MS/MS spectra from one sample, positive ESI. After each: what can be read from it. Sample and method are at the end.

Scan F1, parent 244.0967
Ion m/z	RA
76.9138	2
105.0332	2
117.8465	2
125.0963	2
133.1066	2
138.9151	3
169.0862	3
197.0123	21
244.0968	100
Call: Ion formula probably C14H14NO3+. This ion alone may not settle the call. Observed at 144 s.

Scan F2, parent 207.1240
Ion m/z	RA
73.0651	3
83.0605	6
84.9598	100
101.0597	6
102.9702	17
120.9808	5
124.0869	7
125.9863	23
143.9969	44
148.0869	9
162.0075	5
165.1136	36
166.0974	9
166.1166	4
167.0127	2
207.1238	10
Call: Ion formula probably C10H15N4O+. This spectrum alone may not be enough to confirm it. Some main peaks are unassigned, so the spectrum may be mixed. Observed at 145 s.

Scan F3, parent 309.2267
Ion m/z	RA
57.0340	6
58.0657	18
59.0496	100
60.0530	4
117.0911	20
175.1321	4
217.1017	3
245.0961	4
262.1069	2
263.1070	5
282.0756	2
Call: Likely formula C15H32O6 ([M+H]+, ion C15H33O6+). Likely class: Organooxygen compounds. This scan alone may not settle the call. Confidence 0.92. Observed at 145 s.
Assigned peaks: 57.0340 C3H5O+; 59.0496 C3H7O+; 117.0911 C6H13O2+; 175.1321 C9H19O3+

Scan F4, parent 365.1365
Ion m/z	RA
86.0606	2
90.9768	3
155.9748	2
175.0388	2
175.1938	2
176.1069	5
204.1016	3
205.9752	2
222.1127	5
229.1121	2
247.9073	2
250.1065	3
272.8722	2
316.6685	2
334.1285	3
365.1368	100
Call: Ion formula probably C20H22NaO5+. This scan alone may not settle the call. Observed at 146 s.

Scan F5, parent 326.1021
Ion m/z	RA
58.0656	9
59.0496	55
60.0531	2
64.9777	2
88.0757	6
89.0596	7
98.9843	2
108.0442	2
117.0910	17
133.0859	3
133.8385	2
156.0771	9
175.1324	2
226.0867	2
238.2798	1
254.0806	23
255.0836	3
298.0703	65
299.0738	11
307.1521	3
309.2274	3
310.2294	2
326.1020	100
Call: Likely formula C18H15NO5 ([M+H]+, ion C18H16NO5+). Confidence 0.78. Observed at 146 s.
Assigned peaks: 58.0656 C3H8N+; 59.0496 C3H7O+; 254.0806 C15H12NO3+; 298.0703 C16H12NO5+; 326.1020 C18H16NO5+ precursor

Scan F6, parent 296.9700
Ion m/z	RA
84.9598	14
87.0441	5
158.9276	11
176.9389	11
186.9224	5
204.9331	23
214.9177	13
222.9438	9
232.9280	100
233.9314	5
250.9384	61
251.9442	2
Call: Likely inorganic or metal-containing ion. Confidence 0.80. Observed at 146 s.

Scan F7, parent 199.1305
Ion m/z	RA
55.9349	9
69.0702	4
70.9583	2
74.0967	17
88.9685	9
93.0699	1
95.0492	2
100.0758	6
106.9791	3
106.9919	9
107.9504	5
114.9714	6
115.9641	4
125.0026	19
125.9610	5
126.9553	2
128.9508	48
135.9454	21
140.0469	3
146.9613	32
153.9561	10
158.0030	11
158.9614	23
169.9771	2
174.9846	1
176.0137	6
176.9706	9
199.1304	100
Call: Fragments with one fitting formula: 74.0967 C4H12N+. Observed at 147 s.

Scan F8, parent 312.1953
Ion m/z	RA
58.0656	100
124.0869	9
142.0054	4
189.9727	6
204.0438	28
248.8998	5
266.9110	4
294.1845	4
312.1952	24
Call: Likely formula C20H25NO2 ([M+H]+, ion C20H26NO2+). Confidence 0.86. Observed at 148 s.
Assigned peaks: 58.0656 C3H8N+; 294.1845 C20H24NO+; 312.1952 C20H26NO2+ precursor

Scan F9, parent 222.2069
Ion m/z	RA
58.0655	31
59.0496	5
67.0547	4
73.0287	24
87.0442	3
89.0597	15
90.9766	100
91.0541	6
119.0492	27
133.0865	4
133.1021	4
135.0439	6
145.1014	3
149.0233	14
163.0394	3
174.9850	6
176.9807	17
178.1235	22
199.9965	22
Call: Unassigned. Observed at 148 s.

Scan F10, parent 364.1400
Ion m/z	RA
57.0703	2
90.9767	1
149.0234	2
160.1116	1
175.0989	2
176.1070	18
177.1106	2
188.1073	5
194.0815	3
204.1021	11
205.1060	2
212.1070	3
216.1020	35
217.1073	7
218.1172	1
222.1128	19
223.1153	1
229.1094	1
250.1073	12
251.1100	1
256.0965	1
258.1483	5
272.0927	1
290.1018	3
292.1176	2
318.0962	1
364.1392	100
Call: The ion is C18H22NO7+. This scan alone may not settle the call. Confidence 0.92. Observed at 148 s.
Assigned peaks: 57.0703 C4H9+; 149.0234 C8H5O3+; 176.1070 C11H14NO+; 188.1073 C12H14NO+; 194.0815 C10H12NO3+; 204.1021 C12H14NO2+; 212.1070 C14H14NO+; 216.1020 C13H14NO2+; 222.1128 C12H16NO3+; 250.1073 C13H16NO4+; 258.1483 C16H20NO2+; 290.1018 C15H16NO5+; 292.1176 C15H18NO5+; 364.1392 C18H22NO7+ precursor

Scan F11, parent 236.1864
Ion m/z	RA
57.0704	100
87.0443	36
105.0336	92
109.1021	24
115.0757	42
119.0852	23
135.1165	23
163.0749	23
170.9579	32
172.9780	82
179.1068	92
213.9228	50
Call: Fragments with one fitting formula: 57.0704 C4H9+. Observed at 149 s.

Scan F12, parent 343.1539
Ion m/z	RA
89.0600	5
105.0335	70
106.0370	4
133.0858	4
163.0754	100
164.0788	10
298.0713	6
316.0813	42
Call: [M+H]+ of C20H22O5; best candidate, uncertain: Di(propylene glycol) dibenzoate, CC(COCC(C)OC(=O)c1ccccc1)OC(=O)c1ccccc1. Likely class: Benzene and substituted derivatives. Confidence 0.59. Observed at 149 s.
Assigned peaks: 105.0335 C7H5O+; 163.0754 C10H11O2+
Ranked candidates for C20H22O5 [M+H]+: Di(propylene glycol) dibenzoate, CC(COCC(C)OC(=O)c1ccccc1)OC(=O)c1ccccc1 (0.59); 2-(2-benzoyloxypropoxy)propyl benzoate, CC(COC(=O)c1ccccc1)OCC(C)OC(=O)c1ccccc1 (0.11); 3-(3-benzoyloxypropoxy)propyl benzoate, O=C(OCCCOCCCOC(=O)c1ccccc1)c1ccccc1 (0.10); 2-(1-benzoyloxypropan-2-yloxy)propyl benzoate, CC(COC(=O)c1ccccc1)OC(C)COC(=O)c1ccccc1 (0.09); none of these (0.11)

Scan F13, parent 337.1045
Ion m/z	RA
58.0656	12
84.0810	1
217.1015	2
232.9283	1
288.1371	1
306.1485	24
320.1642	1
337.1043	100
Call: Ion formula probably C18H18NaO5+. This scan alone may not settle the call. Observed at 150 s.

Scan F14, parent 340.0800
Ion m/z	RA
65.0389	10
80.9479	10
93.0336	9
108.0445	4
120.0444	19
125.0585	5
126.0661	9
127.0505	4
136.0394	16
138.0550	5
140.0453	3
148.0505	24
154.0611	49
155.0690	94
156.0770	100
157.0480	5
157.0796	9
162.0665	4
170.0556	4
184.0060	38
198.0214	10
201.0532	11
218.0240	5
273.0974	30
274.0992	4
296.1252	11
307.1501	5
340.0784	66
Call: Likely formula C13H14N4O5S ([M+H]+, ion C13H15N4O5S+). The selected precursor is its M+1 isotope peak. Confidence 0.72. Observed at 152 s.

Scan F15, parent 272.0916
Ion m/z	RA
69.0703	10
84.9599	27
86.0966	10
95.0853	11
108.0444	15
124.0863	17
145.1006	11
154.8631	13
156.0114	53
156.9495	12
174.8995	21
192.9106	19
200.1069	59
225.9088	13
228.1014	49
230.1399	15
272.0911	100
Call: Ion formula probably C15H14NO4+. Possibly formed in the source. Observed at 152 s.

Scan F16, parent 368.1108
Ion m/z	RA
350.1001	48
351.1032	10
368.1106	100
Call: Ion formula probably C18H19NNaO6+. This scan alone may not settle the call. Confidence 0.70. Observed at 152 s.
Assigned peaks: 350.1001 C18H17NNaO5+; 368.1106 C18H19NNaO6+ precursor

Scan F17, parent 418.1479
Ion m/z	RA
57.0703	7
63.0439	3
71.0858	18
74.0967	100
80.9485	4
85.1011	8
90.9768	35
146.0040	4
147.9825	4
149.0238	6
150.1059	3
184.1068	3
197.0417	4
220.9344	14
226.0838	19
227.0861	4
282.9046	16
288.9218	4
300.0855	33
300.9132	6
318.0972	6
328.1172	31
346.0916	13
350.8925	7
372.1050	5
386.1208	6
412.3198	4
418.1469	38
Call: Fragments with one fitting formula: 85.1011 C6H13+, 74.0967 C4H12N+, 71.0858 C5H11+, 57.0703 C4H9+. Observed at 152 s.

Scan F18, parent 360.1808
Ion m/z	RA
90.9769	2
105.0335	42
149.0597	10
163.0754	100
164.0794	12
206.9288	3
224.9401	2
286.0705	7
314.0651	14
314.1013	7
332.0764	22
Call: [M+NH4]+ of C20H22O5; a weak lead is Di(propylene glycol) dibenzoate, CC(COCC(C)OC(=O)c1ccccc1)OC(=O)c1ccccc1 or something close to it. Likely class: Benzene and substituted derivatives. This scan alone may not settle the call. Confidence 0.62. Observed at 153 s.
Assigned peaks: 105.0335 C7H5O+; 149.0597 C9H9O2+; 163.0754 C10H11O2+
Ranked candidates for C20H22O5 [M+NH4]+: Di(propylene glycol) dibenzoate, CC(COCC(C)OC(=O)c1ccccc1)OC(=O)c1ccccc1 (0.42); 2-(2-benzoyloxypropoxy)propyl benzoate, CC(COC(=O)c1ccccc1)OCC(C)OC(=O)c1ccccc1 (0.14); 2-(1-benzoyloxypropan-2-yloxy)propyl benzoate, CC(COC(=O)c1ccccc1)OC(C)COC(=O)c1ccccc1 (0.09); 3-(3-benzoyloxypropoxy)propyl benzoate, O=C(OCCCOCCCOC(=O)c1ccccc1)c1ccccc1 (0.07); none of these (0.28)

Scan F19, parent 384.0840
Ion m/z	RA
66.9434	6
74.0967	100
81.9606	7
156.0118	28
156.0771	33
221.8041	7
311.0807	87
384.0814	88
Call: Tentative formulas, best first: C19H18N3O2S2+ 0.51. The first would be C19H17N3O2S2 as [M+H]+. Under C19H18N3O2S2+: assigned ions: 156.0771 C6H10N3O2+, 156.0118 C6H6NO2S+. Observed at 153 s.

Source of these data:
Organism: Homo sapiens
Acquired on: Q Exactive
Sample: extract: ethanol-water (9:1); method: C18 reverse phase, positive ESI, Q Exactive; run type: standard
